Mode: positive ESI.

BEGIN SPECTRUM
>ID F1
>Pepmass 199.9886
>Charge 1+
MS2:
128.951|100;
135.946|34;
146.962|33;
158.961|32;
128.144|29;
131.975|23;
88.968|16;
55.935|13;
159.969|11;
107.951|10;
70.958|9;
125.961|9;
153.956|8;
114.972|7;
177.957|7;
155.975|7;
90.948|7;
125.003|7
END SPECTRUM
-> Likely inorganic or metal-containing ion. RT = 5 s

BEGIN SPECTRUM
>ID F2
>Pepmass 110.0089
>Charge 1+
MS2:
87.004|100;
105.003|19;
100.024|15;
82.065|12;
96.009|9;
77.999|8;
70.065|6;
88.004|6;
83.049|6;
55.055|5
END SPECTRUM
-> Probably not a sample metabolite as such: magnesium adduct ion, MgC3H4NO2+. RT = 5 s

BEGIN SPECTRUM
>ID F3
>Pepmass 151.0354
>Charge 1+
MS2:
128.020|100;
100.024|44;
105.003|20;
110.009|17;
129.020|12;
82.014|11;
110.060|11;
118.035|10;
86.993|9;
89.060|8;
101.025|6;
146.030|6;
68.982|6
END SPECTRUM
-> Probably not a sample metabolite as such: magnesium adduct ion, MgC5H7N2O2+. RT = 6 s

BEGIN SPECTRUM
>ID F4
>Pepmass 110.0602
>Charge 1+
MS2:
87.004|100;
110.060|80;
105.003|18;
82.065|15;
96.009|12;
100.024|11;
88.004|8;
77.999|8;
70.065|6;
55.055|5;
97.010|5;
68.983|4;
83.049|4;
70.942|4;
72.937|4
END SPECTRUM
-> The ion is C6H8NO+. This scan alone may not settle the call. Much of the strong signal is not assigned to this ion. RT = 7 s

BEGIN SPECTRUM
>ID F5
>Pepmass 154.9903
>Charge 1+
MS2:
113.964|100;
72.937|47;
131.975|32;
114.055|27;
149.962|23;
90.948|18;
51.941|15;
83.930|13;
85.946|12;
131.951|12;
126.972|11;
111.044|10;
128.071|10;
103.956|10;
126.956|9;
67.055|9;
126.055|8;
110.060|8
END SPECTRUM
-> Probably not a sample metabolite as such: iron adduct ion, FeC4H7N2O+. RT = 7 s

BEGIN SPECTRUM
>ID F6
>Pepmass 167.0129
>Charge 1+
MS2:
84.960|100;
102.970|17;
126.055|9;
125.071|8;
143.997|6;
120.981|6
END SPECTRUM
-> Likely inorganic or metal-containing ion. RT = 8 s

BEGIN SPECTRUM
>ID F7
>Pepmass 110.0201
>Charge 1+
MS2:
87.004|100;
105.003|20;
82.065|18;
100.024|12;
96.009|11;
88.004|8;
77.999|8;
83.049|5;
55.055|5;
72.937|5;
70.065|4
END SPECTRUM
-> Probably not a sample metabolite as such: magnesium adduct ion, MgC2H4N3O+. RT = 8 s

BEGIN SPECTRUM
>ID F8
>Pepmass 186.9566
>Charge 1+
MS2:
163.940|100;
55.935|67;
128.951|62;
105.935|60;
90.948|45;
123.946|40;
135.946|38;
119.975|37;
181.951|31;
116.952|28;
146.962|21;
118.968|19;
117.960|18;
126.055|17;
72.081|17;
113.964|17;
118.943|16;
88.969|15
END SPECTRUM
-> Likely inorganic or metal-containing ion. RT = 10 s

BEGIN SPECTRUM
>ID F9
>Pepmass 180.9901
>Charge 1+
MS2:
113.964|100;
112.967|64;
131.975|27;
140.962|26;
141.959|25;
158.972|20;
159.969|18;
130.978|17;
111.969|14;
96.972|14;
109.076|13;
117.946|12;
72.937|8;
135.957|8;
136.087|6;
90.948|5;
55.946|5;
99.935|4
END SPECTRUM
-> Likely inorganic or metal-containing ion. RT = 12 s

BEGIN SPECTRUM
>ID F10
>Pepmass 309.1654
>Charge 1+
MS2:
84.081|100 [C5H10N+];
106.951|84;
128.071|81 [C6H10NO2+];
225.123|75 [C11H17N2O3+ loss of CH8O4];
130.087|71 [C6H12NO2+];
309.166|44 [C12H25N2O7+ (precursor)];
273.145|39 [C12H21N2O5+ loss of 2 H2O];
291.155|37 [C12H23N2O6+ loss of H2O];
90.977|32;
174.938|31;
251.114|20 [C10H19O7+ loss of C2H6N2];
242.925|16;
110.060|14 [C6H8NO+];
226.127|11;
81.034|11 [C5H5O+];
158.964|10;
82.065|9 [C5H8N+];
147.113|8 [C6H15N2O2+]
END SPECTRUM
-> [M+H]+ of C12H24N2O7; probably fructosyl-lysine, NC(CCCCNCC(=O)C(O)C(O)C(O)CO)C(=O)O or a near isomer. RT = 13 s.
Possible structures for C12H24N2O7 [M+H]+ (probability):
  48% fructosyl-lysine, NC(CCCCNCC(=O)C(O)C(O)C(O)CO)C(=O)O
  5% NC(CCCCNC1(CO)OC(CO)C(O)C1O)C(=O)O
  4% NC(CCCCNCC1(O)OCC(O)C(O)C1O)C(=O)O
  4% NCCCCC(NCC1(O)OC(CO)C(O)C1O)C(=O)O
  3% NCCCCC(NCC(=O)C(O)C(O)C(O)CO)C(=O)O
  36% other

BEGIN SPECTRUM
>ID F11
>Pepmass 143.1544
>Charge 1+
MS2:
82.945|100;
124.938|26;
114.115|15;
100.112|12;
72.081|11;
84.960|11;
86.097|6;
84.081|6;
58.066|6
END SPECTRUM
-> The ion is C8H19N2+. Much of the strong signal is not assigned to this ion. RT = 14 s

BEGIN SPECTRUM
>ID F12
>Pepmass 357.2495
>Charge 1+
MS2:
357.250|100 [C17H33N4O4+ (precursor)];
84.081|27 [C5H10N+];
72.081|25 [C4H10N+];
229.155|18 [C11H21N2O3+];
70.065|17 [C4H8N+];
142.087|16 [C7H12NO2+];
124.076|10 [C7H10NO+];
241.030|8;
129.103|8 [C6H13N2O+];
144.988|7;
152.071|5 [C8H10NO2+];
223.019|4;
180.904|4;
298.177|4 [C14H24N3O4+ loss of C3H9N];
109.029|4 [C6H5O2+];
112.051|3 [C4H6N3O+];
178.946|3;
80.948|3
END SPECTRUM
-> Tentative composition C17H33N4O4+. This scan alone may not settle the call. RT = 15 s

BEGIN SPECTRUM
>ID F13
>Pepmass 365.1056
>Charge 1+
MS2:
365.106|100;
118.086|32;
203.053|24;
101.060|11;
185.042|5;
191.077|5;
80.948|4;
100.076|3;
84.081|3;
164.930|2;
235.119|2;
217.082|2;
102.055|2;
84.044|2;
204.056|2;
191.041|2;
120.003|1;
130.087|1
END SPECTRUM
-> The ion is C12H22NaO11+. This scan alone may not settle the call. RT = 16 s

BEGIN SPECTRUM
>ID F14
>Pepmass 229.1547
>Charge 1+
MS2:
229.155|100 [C11H21N2O3+ (precursor)];
114.066|19;
70.065|17 [C4H8N+];
142.087|15 [C7H12NO2+ loss of C4H9NO];
184.064|7;
116.071|5;
184.108|3;
60.081|3 [C3H10N+];
100.076|3 [C5H10NO+];
166.098|3;
212.103|2;
118.086|2 [C5H12NO2+];
124.076|2 [C7H10NO+];
155.045|2;
84.045|1 [C4H6NO+];
98.060|1 [C5H8NO+];
104.107|1 [C5H14NO+];
58.066|1 [C3H8N+]
END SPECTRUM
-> The ion is C11H21N2O3+. This scan alone may not settle the call. RT = 16 s.
Possible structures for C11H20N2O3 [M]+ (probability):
  10% Tmap, CC(C(=O)N1CCCC1C(=O)[O-])[N+](C)(C)C
  90% other

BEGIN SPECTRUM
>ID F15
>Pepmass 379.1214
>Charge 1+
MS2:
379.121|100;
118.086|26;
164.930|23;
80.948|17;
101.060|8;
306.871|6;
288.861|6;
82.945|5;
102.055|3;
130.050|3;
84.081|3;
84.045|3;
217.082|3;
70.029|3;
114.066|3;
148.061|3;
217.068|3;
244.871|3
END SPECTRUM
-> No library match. No formula scored well. Neutral losses: C6H10O5 to 217.068. Low-mass fragments fit 130.050 C5H8NO3+, 118.086 C5H12NO2+, 102.055 C4H8NO2+, 84.081 C5H10N+, 84.045 C4H6NO+, 70.029 C3H4NO+. RT = 16 s

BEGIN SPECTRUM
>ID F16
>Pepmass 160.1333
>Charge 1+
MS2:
160.133|100 [C8H18NO2+ (precursor)];
113.964|24;
60.081|20 [C3H10N+];
114.055|10;
84.045|9 [C4H6NO+ loss of C4H12O];
116.071|8 [C5H10NO2+ loss of C3H8];
131.975|7;
58.066|6 [C3H8N+];
70.066|5 [C4H8N+ loss of C4H10O2];
72.081|4 [C4H10N+ loss of C4H8O2];
72.937|4;
59.073|4;
102.091|4 [C5H12NO+ loss of C3H6O];
114.092|4 [C6H12NO+ loss of C2H6O];
130.050|3;
102.055|3 [C4H8NO2+ loss of C4H10];
101.060|2 [C5H9O2+ loss of C3H9N];
84.081|2 [C5H10N+ loss of C3H8O2]
END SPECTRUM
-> The ion is C8H18NO2+. RT = 17 s

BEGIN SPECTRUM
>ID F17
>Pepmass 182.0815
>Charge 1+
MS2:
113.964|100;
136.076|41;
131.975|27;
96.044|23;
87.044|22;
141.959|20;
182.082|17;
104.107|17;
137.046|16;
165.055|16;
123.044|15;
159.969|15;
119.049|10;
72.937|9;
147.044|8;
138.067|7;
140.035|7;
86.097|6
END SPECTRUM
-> Tentative composition C9H12NO3+. Much of the strong signal is not assigned to this ion. RT = 17 s

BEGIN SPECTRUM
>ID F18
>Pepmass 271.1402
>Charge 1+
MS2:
271.140|100 [C11H19N4O4+ (precursor)];
122.072|77 [C6H8N3+];
166.098|59 [C8H12N3O+];
114.066|37 [C4H8N3O+];
229.130|35 [C9H17N4O3+ loss of C2H2O];
70.065|31 [C4H8N+];
110.071|31 [C5H8N3+];
214.007|23;
178.946|21;
156.077|20 [C6H10N3O2+];
116.071|20 [C5H10NO2+];
81.045|19 [C4H5N2+];
254.077|18;
84.081|17 [C5H10N+];
142.948|14;
164.930|12;
253.130|10 [C11H17N4O3+ loss of H2O];
213.087|9 [C9H13N2O4+ loss of C2H6N2]
END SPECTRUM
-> [M+H]+ of C11H18N4O4; best candidate, uncertain: CC(=O)NC(CCCNc1nc(O)c(C)[nH]1)C(=O)O. Class: Carboxylic acids and derivatives. RT = 18 s.
Possible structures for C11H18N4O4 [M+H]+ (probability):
  54% CC(=O)NC(CCCNc1nc(O)c(C)[nH]1)C(=O)O
  46% other

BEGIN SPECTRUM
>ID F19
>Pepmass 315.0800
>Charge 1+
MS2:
315.080|100 [C10H16N2NaO8+ (precursor)];
152.057|23;
80.948|14;
84.081|13 [C5H10N+];
70.065|10 [C4H8N+];
164.930|9;
84.045|9 [C4H6NO+];
182.043|7 [C6H9NNaO4+];
82.945|5;
130.087|5 [C6H12NO2+];
278.087|4 [C10H16NO8+ loss of NNa];
257.074|4 [C8H14N2NaO6+ loss of C2H2O2];
114.066|4;
71.049|4 [C4H7O+];
210.124|3;
140.071|3 [C7H10NO2+];
129.066|3 [C5H9N2O2+];
110.071|3
END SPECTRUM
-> The ion is C10H16N2NaO8+. Class: Carboxylic acids and derivatives. This ion alone may not settle the call. RT = 18 s

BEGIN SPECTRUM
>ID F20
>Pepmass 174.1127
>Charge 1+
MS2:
70.065|100 [C4H8N+];
60.056|74;
88.039|71 [C3H6NO2+ loss of C5H10O];
134.045|70;
72.081|68 [C4H10N+];
116.071|67 [C5H10NO2+ loss of C3H6O];
156.066|51;
128.071|49 [C6H10NO2+ loss of C2H6O];
156.102|48 [C8H14NO2+ loss of H2O];
128.107|46 [C7H14NO+ loss of CH2O2];
114.055|45 [C5H8NO2+ loss of C3H8O];
174.113|42 [C8H16NO3+ (precursor)];
151.937|39;
87.044|25 [C4H7O2+ loss of C4H9NO];
116.034|23 [C4H6NO3+ loss of C4H10];
114.092|23 [C6H12NO+ loss of C2H4O2];
101.060|23 [C5H9O2+ loss of C3H7NO];
84.045|22 [C4H6NO+ loss of C4H10O2]
END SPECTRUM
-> Likely formula C8H15NO3 ([M+H]+, ion C8H16NO3+). RT = 19 s

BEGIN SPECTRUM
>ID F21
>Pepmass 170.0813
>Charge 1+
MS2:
170.081|100 [C8H12NO3+ (precursor)];
100.112|42;
126.055|25 [C6H8NO2+ loss of C2H4O];
130.050|14 [C5H8NO3+ loss of C3H4];
142.147|12;
84.045|10 [C4H6NO+ loss of C4H6O2];
152.071|10 [C8H10NO2+ loss of H2O];
70.066|7 [C4H8N+];
130.087|6;
72.081|5 [C4H10N+ loss of C4H2O3];
152.082|5;
109.065|4 [C7H9O+ loss of CH3NO2];
128.071|4 [C6H10NO2+ loss of C2H2O];
110.060|4 [C6H8NO+ loss of C2H4O2];
100.076|4 [C5H10NO+ loss of C3H2O2];
89.071|4;
125.108|4;
84.081|4 [C5H10N+ loss of C3H2O3]
END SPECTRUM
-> Tentative composition C8H12NO3+. RT = 19 s

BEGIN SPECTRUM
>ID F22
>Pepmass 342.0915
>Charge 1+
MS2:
84.081|100 [C5H10N+];
85.029|94 [C4H5O2+];
70.065|88 [C4H8N+];
145.050|72 [C6H9O4+];
180.102|67 [C10H14NO2+];
127.039|61 [C6H7O3+];
116.071|46 [C5H10NO2+];
163.060|46 [C6H11O5+];
130.087|41 [C6H12NO2+];
117.055|37 [C5H9O3+];
326.123|34;
110.071|28 [C5H8N3+];
156.077|28 [C6H10N3O2+];
342.093|26 [C11H17N3NaO8+ (precursor)];
195.077|26 [C9H11N2O3+];
129.103|24 [C6H13N2O+];
97.029|24 [C5H5O2+];
72.081|22 [C4H10N+]
END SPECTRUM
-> Likely formula C11H17N3O8 ([M+Na]+, ion C11H17N3NaO8+). This ion alone may not settle the call. RT = 20 s

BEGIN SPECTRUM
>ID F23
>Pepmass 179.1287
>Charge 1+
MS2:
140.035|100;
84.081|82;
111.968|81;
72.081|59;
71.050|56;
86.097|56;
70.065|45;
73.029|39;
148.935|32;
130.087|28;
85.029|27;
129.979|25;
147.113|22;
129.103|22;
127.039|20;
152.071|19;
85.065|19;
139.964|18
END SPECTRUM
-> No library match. No formula scored well. Low-mass fragments fit 86.097 C5H12N+, 84.081 C5H10N+, 72.081 C4H10N+, 70.065 C4H8N+. Commonly read as 86.097 (leucine or isoleucine immonium), 84.081 (lysine or pipecolate immonium), 70.065 (proline immonium), though other structures fit. RT = 20 s

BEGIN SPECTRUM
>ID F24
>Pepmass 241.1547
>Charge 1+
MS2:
241.155|100 [C12H21N2O3+ (precursor)];
84.045|10 [C4H6NO+];
225.087|6;
86.060|6 [C4H8NO+];
84.081|4 [C5H10N+];
70.065|4 [C4H8N+];
130.050|3 [C5H8NO3+];
58.066|2 [C3H8N+];
197.092|2 [C9H13N2O3+ loss of C3H8];
196.097|2 [C10H14NO3+ loss of C2H7N];
86.097|2 [C5H12N+];
142.948|2;
128.107|1 [C7H14NO+];
172.072|1;
196.108|1;
110.071|1;
130.087|1 [C6H12NO2+];
114.066|1
END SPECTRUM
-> Tentative composition C12H21N2O3+. This scan alone may not settle the call. RT = 21 s

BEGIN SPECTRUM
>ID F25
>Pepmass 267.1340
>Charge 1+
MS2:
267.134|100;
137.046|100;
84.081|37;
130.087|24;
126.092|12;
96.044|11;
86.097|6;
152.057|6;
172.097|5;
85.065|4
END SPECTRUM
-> The ion is C13H19N2O4+. This scan alone may not settle the call. RT = 21 s

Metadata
Organism: Mus musculus
Instrument: Q Exactive
Study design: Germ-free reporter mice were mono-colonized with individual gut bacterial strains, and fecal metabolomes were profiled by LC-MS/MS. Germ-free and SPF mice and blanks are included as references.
This injection: material: feces; treatment: mono-colonized with Clostridium sporogenes
Data set: Mono-Colonized GF Reporter Mice
MassIVE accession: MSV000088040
